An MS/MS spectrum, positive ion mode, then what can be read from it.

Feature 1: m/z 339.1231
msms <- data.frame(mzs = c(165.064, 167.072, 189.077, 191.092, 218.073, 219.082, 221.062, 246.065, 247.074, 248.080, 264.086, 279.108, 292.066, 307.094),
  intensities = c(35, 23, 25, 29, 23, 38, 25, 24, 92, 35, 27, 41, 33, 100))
Unassigned. Retention time: 983 s.

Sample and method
Source given for the study: vinegar
Mass spectrometer: Agilent 5977B,  TripleTOF5600
Material: commercial vinegar
Data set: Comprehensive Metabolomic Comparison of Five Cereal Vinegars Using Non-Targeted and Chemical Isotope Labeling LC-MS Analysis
